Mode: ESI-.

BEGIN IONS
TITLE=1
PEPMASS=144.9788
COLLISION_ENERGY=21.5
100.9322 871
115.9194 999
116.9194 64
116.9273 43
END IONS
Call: Reads as inorganic or metal-containing ion. The spectrum may be mixed. Retention time: 40.2 min.

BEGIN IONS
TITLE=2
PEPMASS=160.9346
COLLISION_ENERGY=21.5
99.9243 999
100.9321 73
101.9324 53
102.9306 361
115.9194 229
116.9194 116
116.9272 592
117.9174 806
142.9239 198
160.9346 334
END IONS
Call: Reads as inorganic or metal-containing ion. The spectrum may be mixed. Retention time: 40.2 min.

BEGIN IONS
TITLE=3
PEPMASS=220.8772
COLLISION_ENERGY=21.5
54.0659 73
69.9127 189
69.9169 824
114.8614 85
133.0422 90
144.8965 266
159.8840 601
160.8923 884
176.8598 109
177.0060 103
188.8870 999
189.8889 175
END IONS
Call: Reads as inorganic or metal-containing ion. Retention time: 40.2 min.

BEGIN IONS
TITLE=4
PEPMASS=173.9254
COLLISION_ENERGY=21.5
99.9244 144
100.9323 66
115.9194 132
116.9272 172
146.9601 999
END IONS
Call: Reads as inorganic or metal-containing ion. Retention time: 40.2 min.

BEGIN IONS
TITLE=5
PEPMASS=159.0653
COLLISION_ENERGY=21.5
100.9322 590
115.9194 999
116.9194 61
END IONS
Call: Reads as inorganic or metal-containing ion. The spectrum may be mixed. Retention time: 40.1 min.

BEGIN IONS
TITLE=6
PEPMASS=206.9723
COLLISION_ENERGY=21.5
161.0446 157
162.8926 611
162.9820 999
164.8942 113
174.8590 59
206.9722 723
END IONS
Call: Reads as inorganic or metal-containing ion. The spectrum may be mixed. Retention time: 40.1 min.

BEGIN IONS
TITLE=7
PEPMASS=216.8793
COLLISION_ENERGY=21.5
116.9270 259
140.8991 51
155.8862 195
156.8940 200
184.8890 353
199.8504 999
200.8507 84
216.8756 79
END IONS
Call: Reads as inorganic or metal-containing ion. The spectrum may be mixed. Retention time: 40.1 min.

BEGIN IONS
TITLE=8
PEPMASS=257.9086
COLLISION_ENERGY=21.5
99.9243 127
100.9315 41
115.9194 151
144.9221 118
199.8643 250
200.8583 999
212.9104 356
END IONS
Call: Reads as inorganic or metal-containing ion. Retention time: 40.2 min.

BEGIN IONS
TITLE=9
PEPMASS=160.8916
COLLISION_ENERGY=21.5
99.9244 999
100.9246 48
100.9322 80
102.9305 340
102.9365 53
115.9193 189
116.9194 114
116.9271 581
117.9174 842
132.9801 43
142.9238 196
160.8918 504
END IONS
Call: Reads as inorganic or metal-containing ion. The spectrum may be mixed. Retention time: 40.2 min.

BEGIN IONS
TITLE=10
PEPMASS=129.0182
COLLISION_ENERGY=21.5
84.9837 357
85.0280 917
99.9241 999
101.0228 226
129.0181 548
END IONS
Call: Reads as inorganic or metal-containing ion. The spectrum may be mixed. Retention time: 40.1 min.

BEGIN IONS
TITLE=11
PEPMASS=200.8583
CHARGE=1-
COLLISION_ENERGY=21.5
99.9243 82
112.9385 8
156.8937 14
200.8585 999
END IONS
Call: Reads as inorganic or metal-containing ion. This scan alone may not settle the call. Retention time: 40.1 min.

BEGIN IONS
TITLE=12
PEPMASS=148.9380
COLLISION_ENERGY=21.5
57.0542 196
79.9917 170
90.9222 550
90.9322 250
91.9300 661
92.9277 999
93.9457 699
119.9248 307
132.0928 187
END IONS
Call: Reads as inorganic or metal-containing ion. The spectrum may be mixed. Retention time: 40.1 min.

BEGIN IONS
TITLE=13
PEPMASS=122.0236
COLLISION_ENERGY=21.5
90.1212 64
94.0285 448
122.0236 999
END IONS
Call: Reads as inorganic or metal-containing ion. This scan alone may not settle the call. Retention time: 40.2 min.

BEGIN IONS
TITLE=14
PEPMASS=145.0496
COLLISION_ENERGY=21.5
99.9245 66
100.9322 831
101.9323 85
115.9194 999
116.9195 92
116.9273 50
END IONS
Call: Reads as inorganic or metal-containing ion. The spectrum may be mixed. Retention time: 40.2 min.

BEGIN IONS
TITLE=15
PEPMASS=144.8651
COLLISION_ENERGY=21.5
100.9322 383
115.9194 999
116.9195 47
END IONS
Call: Reads as inorganic or metal-containing ion. The spectrum may be mixed. Retention time: 40.1 min.

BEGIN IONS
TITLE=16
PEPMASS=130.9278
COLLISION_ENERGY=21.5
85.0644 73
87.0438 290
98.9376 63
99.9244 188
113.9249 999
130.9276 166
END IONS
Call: Reads as inorganic or metal-containing ion. Retention time: 40.1 min.

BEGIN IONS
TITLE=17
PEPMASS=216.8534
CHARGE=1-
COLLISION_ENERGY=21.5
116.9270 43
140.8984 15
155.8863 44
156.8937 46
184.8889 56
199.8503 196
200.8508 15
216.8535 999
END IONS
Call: Reads as inorganic or metal-containing ion. Retention time: 40.2 min.

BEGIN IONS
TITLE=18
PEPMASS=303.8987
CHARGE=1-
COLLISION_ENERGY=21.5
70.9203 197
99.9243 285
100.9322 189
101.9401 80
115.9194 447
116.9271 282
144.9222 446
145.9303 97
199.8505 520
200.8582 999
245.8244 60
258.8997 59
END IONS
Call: Reads as inorganic or metal-containing ion. Retention time: 40.2 min.

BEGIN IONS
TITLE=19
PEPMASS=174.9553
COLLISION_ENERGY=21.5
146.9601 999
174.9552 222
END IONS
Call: Likely calcium adduct ion: CaC3H3O6-. Retention time: 40.1 min.

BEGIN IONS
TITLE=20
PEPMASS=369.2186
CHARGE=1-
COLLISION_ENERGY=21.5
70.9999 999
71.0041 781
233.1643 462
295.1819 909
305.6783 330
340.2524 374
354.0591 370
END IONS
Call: Tentative composition C22H29N2O3-. This scan alone may not settle the call. Retention time: 40.2 min.

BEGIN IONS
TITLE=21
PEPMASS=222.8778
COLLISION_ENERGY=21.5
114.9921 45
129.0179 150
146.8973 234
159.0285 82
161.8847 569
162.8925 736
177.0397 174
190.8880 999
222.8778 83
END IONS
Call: Reads as inorganic or metal-containing ion. Retention time: 40.2 min.

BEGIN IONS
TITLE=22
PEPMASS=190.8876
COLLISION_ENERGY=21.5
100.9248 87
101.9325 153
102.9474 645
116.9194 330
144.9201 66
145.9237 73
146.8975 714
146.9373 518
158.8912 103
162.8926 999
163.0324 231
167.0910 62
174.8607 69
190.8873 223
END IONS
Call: Reads as inorganic or metal-containing ion. The spectrum may be mixed. Retention time: 40.1 min.

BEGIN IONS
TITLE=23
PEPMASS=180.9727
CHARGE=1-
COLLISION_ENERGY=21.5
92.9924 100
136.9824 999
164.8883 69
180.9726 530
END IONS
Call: Reads as inorganic or metal-containing ion. Retention time: 40.2 min.

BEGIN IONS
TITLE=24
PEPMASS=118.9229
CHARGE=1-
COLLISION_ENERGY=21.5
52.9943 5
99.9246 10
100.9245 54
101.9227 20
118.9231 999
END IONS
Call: Reads as inorganic or metal-containing ion. Retention time: 40.1 min.

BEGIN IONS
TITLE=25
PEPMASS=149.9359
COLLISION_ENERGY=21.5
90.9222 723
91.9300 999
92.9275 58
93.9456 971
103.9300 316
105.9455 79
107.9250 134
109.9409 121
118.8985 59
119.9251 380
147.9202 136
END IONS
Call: Reads as inorganic or metal-containing ion. Retention time: 40.1 min.

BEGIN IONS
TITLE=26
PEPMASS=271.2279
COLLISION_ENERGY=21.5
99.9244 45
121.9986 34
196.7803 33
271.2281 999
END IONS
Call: Tentative composition C16H31O3-. Retention time: 40.2 min.

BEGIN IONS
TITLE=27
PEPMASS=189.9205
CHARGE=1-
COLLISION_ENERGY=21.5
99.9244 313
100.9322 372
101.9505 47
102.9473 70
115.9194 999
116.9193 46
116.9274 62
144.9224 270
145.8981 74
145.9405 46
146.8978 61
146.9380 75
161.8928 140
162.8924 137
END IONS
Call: Reads as inorganic or metal-containing ion. Retention time: 40.2 min.

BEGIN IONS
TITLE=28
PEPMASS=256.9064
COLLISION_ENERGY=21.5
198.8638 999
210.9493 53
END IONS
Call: Reads as inorganic or metal-containing ion. This scan alone may not settle the call. Retention time: 40.2 min.

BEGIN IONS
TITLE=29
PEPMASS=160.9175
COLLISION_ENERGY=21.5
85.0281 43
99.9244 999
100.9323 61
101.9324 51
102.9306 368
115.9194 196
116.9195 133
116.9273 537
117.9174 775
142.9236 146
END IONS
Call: Reads as inorganic or metal-containing ion. The spectrum may be mixed. Retention time: 40.1 min.

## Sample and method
Sample origin: Solanum lycopersicum
Acquired on: Thermo Q Exactive Plus Orbitrap
Strain: Moneymaker
Treatment: control (no waterlogging)
Method: C30 reversed phase, negative mode
Extract: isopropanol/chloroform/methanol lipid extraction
Material: roots
Sample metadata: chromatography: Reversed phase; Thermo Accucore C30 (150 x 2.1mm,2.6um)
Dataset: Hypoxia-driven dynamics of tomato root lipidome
